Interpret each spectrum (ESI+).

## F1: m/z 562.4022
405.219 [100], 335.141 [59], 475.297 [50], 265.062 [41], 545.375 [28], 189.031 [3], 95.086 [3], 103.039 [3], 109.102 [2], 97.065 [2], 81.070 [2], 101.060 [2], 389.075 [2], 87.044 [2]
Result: Tentative composition C33H57NO4P+. Another ion of the same compound would help confirm this. Retention time: 11.1 min.
Annotated peaks: 265.062 = C13H14O4P+ | 335.141 = C18H24O4P+ | 405.219 = C23H34O4P+ | 475.297 = C28H44O4P+ (C5H13N lost) | 545.375 = C33H54O4P+ (NH3 lost)

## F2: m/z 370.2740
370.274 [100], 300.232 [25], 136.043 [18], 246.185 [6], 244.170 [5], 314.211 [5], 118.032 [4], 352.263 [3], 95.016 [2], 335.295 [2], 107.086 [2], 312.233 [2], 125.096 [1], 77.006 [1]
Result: Tentative composition C24H36NO2+. Retention time: 11.1 min.
Annotated peaks: 107.086 = C8H11+ | 125.096 = C8H13O+ | 244.170 = C16H22NO+ | 246.185 = C16H24NO+ | 300.232 = C20H30NO+ (C4H6O lost) | 312.233 = C21H30NO+ (C3H6O lost) | 314.211 = C20H28NO2+ (C4H8 lost) | 370.274 = C24H36NO2+ precursor

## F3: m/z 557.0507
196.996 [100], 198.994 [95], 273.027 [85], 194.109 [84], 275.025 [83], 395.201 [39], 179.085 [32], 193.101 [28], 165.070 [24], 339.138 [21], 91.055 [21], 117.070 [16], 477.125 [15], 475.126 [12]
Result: Small ions: 117.070 C9H9+, 91.055 C7H7+. Often a marker: 91.055 (benzyl or tropylium); isomers are possible. Formula: undetermined. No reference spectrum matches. Retention time: 11.3 min.

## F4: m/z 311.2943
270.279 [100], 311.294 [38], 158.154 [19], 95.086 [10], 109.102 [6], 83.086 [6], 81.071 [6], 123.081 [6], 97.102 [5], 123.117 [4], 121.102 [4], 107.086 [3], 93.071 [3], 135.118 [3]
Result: Tentative composition C20H39O2+. Much of the strong signal is not assigned to this ion. Retention time: 11.3 min.

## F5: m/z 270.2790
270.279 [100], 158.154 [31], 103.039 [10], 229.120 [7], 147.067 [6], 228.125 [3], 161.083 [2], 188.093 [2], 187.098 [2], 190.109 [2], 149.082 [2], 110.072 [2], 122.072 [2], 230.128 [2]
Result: Tentative composition C17H36NO+. The call may need more than this one scan. Retention time: 11.3 min.
Annotated peaks: 158.154 = C9H20NO+ | 270.279 = C17H36NO+ precursor

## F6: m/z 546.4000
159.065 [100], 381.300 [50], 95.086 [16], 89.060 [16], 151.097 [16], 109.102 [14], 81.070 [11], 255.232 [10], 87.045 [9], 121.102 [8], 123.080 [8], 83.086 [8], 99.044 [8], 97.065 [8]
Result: Likely formula C29H52O8 ([M+NH4]+, ion C29H56NO8+). Retention time: 11.4 min.
Annotated peaks: 81.070 = C6H9+ | 83.086 = C6H11+ | 87.045 = C4H7O2+ | 95.086 = C7H11+ | 97.065 = C6H9O+ | 99.044 = C5H7O2+ | 109.102 = C8H13+ | 121.102 = C9H13+ | 123.080 = C8H11O+ | 151.097 = C6H15O4+ | 159.065 = C7H11O4+ | 255.232 = C16H31O2+ | 381.300 = C23H41O4+

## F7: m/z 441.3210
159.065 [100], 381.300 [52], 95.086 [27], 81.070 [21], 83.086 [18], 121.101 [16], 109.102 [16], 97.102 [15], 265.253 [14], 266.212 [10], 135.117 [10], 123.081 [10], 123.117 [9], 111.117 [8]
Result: Likely formula C25H44O6 ([M+H]+, ion C25H45O6+). Retention time: 11.4 min.
Annotated peaks: 81.070 = C6H9+ | 83.086 = C6H11+ | 95.086 = C7H11+ | 97.102 = C7H13+ | 109.102 = C8H13+ | 111.117 = C8H15+ | 121.101 = C9H13+ | 123.081 = C8H11O+ | 123.117 = C9H15+ | 135.117 = C10H15+ | 159.065 = C7H11O4+ | 265.253 = C18H33O+ | 381.300 = C23H41O4+ (C2H4O2 lost)

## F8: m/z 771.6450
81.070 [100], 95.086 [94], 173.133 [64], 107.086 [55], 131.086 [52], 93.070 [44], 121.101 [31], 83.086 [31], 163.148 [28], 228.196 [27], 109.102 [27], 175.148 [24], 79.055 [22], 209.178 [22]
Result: Small ions: 173.133 C13H17+, 163.148 C12H19+, 131.086 C10H11+, 121.101 C9H13+, 109.102 C8H13+, 107.086 C8H11+, 95.086 C7H11+, 93.070 C7H9+, 83.086 C6H11+, 81.070 C6H9+, 79.055 C6H7+. Formula: undetermined. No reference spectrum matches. Retention time: 11.4 min.

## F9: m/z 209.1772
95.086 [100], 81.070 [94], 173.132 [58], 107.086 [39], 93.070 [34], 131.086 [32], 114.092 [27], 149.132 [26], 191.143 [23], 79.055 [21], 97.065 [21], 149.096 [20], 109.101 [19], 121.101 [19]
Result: Small ions: 149.132 C11H17+. Formula: undetermined. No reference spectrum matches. Retention time: 11.4 min.

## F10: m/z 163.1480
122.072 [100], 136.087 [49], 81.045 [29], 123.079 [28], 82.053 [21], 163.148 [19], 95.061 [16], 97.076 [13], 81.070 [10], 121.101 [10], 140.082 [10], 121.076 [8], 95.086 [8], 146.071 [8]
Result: Tentative composition C12H19+. Another ion of the same compound would help confirm this. Much of the strong signal is not assigned to this ion. Retention time: 11.4 min.

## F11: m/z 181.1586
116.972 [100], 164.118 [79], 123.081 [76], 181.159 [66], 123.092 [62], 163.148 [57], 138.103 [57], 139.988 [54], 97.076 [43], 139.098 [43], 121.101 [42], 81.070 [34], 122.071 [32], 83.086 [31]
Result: Neutral losses: H2O to 163.148. Small ions: 163.148 C12H19+, 138.103 C7H12N3+, 123.092 C7H11N2+, 123.081 C8H11O+, 121.101 C9H13+, 83.086 C6H11+, 81.070 C6H9+. Formula: undetermined. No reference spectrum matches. Retention time: 11.5 min.

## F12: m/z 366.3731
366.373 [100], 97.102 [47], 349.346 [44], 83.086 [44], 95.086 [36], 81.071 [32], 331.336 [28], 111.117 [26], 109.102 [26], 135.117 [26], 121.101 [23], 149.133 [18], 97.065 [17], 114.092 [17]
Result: Likely formula C24H47NO ([M+H]+, ion C24H48NO+). Retention time: 11.5 min.
Annotated peaks: 81.071 = C6H9+ | 83.086 = C6H11+ | 95.086 = C7H11+ | 97.065 = C6H9O+ | 97.102 = C7H13+ | 109.102 = C8H13+ | 111.117 = C8H15+ | 114.092 = C6H12NO+ | 121.101 = C9H13+ | 135.117 = C10H15+ | 149.133 = C11H17+ | 331.336 = C24H43+ (H2O + NH3 lost) | 366.373 = C24H48NO+ precursor

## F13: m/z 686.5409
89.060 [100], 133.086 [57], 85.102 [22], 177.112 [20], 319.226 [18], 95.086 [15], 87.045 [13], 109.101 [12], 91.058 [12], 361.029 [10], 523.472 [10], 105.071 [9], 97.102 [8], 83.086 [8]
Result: Tentatively CCCCCCCCCCCCCCCOCCOCCOCCOCCOCCOCCOCCOCCOCCOCCO or a related isomer (C35H72O11, [M+NH4]+). Retention time: 11.5 min.
Possible structures for C35H72O11 [M+NH4]+ (probability): CCCCCCCCCCCCCCCOCCOCCOCCOCCOCCOCCOCCOCCOCCOCCO: 0.56 | other: 0.44
Annotated peaks: 83.086 = C6H11+ | 85.102 = C6H13+ | 87.045 = C4H7O2+ | 89.060 = C4H9O2+ | 95.086 = C7H11+ | 97.102 = C7H13+ | 105.071 = C8H9+ | 109.101 = C8H13+ | 133.086 = C6H13O3+ | 177.112 = C8H17O4+

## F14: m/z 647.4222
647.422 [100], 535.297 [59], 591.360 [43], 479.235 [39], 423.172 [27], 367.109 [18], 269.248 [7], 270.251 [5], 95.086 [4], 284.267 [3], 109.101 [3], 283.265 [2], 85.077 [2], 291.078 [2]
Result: Neutral losses: C4H8 to 591.360. Ranked ion formulas (unconfirmed): C30H63O14+ 0.77. If right, neutral C30H62O14, [M+H]+. If C30H63O14+: fragment formulas: 591.360 C26H55O14+, 535.297 C22H47O14+, 479.235 C18H39O14+, 423.172 C14H31O14+, 367.109 C10H23O14+, 269.248 C17H33O2+, 109.101 C8H13+, 95.086 C7H11+. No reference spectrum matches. Retention time: 11.7 min.

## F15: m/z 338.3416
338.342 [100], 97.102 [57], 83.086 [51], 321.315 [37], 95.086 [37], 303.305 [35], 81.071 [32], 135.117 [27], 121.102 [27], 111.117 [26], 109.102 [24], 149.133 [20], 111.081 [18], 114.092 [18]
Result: Likely formula C22H43NO ([M+H]+, ion C22H44NO+). Retention time: 11.8 min.
Annotated peaks: 81.071 = C6H9+ | 83.086 = C6H11+ | 95.086 = C7H11+ | 97.102 = C7H13+ | 109.102 = C8H13+ | 111.081 = C7H11O+ | 111.117 = C8H15+ | 114.092 = C6H12NO+ | 121.102 = C9H13+ | 135.117 = C10H15+ | 149.133 = C11H17+ | 303.305 = C22H39+ (H2O + NH3 lost) | 321.315 = C22H41O+ (NH3 lost) | 338.342 = C22H44NO+ precursor

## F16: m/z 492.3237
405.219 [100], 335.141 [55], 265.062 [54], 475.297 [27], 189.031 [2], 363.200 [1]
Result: Ranked ion formulas (unconfirmed): C28H47NO4P+ 0.44; C30H42N3O3+ 0.12. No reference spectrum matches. Retention time: 11.8 min.

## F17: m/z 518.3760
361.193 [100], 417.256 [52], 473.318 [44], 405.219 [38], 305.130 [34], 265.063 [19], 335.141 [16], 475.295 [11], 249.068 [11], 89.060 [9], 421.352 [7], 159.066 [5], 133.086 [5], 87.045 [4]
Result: Small ions: 159.066 C7H11O4+, 89.060 C4H9O2+. Ranked ion formulas (unconfirmed): C31H53NO3P+ 0.14. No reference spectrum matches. Retention time: 11.9 min.

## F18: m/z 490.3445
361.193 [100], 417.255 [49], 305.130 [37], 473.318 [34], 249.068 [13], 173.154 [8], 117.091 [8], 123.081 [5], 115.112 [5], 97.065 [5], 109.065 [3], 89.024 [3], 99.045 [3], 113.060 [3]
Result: Tentative composition C29H49NO3P+. Class: Benzene and substituted derivatives. Retention time: 11.9 min.
Possible structures for C29H45O3P [M+NH4]+ (probability): bis(2,4-ditert-butylphenyl) methyl phosphite, COP(Oc1ccc(C(C)(C)C)cc1C(C)(C)C)Oc1ccc(C(C)(C)C)cc1C(C)(C)C: 0.30 | CC(C)(C)c1ccc(OP(C)(=O)Oc2ccc(C(C)(C)C)cc2C(C)(C)C)c(C(C)(C)C)c1: 0.11 | other: 0.59
Annotated peaks: 249.068 = C13H14O3P+ | 305.130 = C17H22O3P+ | 361.193 = C21H30O3P+ | 417.255 = C25H38O3P+ (C4H11N lost) | 473.318 = C29H46O3P+ (NH3 lost)

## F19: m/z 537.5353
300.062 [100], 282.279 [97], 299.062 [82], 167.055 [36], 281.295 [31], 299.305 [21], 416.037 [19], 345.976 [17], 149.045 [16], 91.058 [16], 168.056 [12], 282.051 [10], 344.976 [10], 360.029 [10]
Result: Likely formula C34H68N2O2 ([M+H]+, ion C34H69N2O2+). Much of the strong signal is not assigned to this ion. Retention time: 12.0 min.

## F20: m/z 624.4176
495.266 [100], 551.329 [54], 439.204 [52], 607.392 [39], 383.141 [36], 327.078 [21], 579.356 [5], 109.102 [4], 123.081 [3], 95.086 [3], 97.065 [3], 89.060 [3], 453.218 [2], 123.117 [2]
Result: Tentative composition C38H59NO4P+. Retention time: 12.1 min.
Possible structures for C38H55O4P [M+NH4]+ (probability): CC(C)(C)c1ccc(OP(=O)(Oc2ccc(C(C)(C)C)cc2C(C)(C)C)Oc2ccc(C(C)(C)C)cc2C(C)(C)C)cc1 (in silico): 0.17 | other: 0.83
Annotated peaks: 327.078 = C18H16O4P+ | 383.141 = C22H24O4P+ | 439.204 = C26H32O4P+ | 495.266 = C30H40O4P+ | 551.329 = C34H48O4P+ (C4H11N lost) | 607.392 = C38H56O4P+ (NH3 lost)

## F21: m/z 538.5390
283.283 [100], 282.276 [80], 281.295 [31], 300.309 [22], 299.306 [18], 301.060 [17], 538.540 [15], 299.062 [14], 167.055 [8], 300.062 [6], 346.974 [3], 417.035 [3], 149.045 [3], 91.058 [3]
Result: The ion is C34H69N2O2+. The selected precursor is its M+1 isotope peak. Retention time: 12.1 min.

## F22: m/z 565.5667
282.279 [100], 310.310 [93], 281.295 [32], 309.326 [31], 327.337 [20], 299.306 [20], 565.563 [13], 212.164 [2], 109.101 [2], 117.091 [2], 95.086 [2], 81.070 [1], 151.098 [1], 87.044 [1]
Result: Likely N-[2-(hexadecanoylamino)ethyl]octadecanamide, CCCCCCCCCCCCCCCCCC(=O)NCCNC(=O)CCCCCCCCCCCCCCC or a close isomer (C36H72N2O2, [M+H]+). Class: Fatty Acyls. Retention time: 12.1 min.
Possible structures for C36H72N2O2 [M+H]+ (probability): N-[2-(hexadecanoylamino)ethyl]octadecanamide, CCCCCCCCCCCCCCCCCC(=O)NCCNC(=O)CCCCCCCCCCCCCCC: 0.73 | other: 0.27
Annotated peaks: 281.295 = C18H37N2+ | 282.279 = C18H36NO+ | 299.306 = C18H39N2O+ | 309.326 = C20H41N2+ | 327.337 = C20H43N2O+ | 565.563 = C36H73N2O2+ precursor

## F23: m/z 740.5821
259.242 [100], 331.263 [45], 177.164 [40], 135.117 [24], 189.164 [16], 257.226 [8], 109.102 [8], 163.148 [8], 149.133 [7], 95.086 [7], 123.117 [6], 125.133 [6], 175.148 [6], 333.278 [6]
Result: Likely formula C46H74O6 ([M+NH4]+, ion C46H78NO6+). Retention time: 12.1 min.
Possible structures for C46H74O6 [M+NH4]+ (probability): CC(C)C1CCC2C(=CCC3C(C)(C(=O)OCCOCCOCCOC(=O)C4(C)CCCC5(C)C6CCC(C(C)C)CC6=CCC45)CCCC23C)C1 (in silico): 0.11 | other: 0.89
Annotated peaks: 95.086 = C7H11+ | 109.102 = C8H13+ | 123.117 = C9H15+ | 125.133 = C9H17+ | 135.117 = C10H15+ | 149.133 = C11H17+ | 163.148 = C12H19+ | 175.148 = C13H19+ | 177.164 = C13H21+ | 189.164 = C14H21+ | 257.226 = C19H29+ | 259.242 = C19H31+ | 331.263 = C22H35O2+

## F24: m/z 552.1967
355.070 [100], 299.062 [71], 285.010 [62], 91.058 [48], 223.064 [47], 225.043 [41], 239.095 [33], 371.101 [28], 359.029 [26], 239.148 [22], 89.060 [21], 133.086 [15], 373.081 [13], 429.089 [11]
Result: Likely siloxane background ion. Retention time: 12.3 min.

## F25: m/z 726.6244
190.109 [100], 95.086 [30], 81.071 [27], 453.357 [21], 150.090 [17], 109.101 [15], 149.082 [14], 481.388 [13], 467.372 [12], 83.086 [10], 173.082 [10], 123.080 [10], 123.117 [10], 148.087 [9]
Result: Tentative composition C43H84NO7+. Retention time: 12.4 min.
Annotated peaks: 81.071 = C6H9+ | 83.086 = C6H11+ | 95.086 = C7H11+ | 109.101 = C8H13+ | 123.080 = C8H11O+ | 123.117 = C9H15+ | 149.082 = C6H13O4+ | 173.082 = C8H13O4+ | 190.109 = C8H16NO4+ | 453.357 = C27H49O5+

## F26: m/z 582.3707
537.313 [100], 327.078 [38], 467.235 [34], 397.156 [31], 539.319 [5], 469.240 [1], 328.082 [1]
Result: Neutral losses: C2H7N to 537.313. Ranked ion formulas (unconfirmed): C35H53NO4P+ 0.21. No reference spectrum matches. Retention time: 12.4 min.

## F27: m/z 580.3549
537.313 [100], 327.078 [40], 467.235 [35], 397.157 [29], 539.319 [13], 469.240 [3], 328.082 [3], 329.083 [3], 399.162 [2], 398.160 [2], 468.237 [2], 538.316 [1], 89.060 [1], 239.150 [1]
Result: Ranked ion formulas (unconfirmed): C35H51NO4P+ 0.34. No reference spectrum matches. Retention time: 12.4 min.

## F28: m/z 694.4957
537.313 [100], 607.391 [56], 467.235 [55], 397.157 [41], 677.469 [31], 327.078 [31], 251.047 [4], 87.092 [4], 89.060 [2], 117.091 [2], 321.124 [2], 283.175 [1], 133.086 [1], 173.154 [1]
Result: Tentative composition C43H69NO4P+. Retention time: 12.5 min.
Annotated peaks: 251.047 = C12H12O4P+ | 327.078 = C18H16O4P+ | 397.157 = C23H26O4P+ | 467.235 = C28H36O4P+ | 537.313 = C33H46O4P+ | 607.391 = C38H56O4P+ (C5H13N lost) | 677.469 = C43H66O4P+ (NH3 lost)

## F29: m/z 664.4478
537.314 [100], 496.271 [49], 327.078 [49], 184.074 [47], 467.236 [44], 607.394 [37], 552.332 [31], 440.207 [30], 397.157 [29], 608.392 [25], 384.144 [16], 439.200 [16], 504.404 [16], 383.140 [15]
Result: Formula: undetermined. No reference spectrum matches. Retention time: 12.6 min.

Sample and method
Organism or sample type: Pseudo-nitzschia antarctica
Instrument: Q Exactive
Material: cell extract
Method: Q Exactive, positive mode, top5 DDA
Extract: 20% methanol
Dataset: Pseudonitzschia Cell Extracts 191228
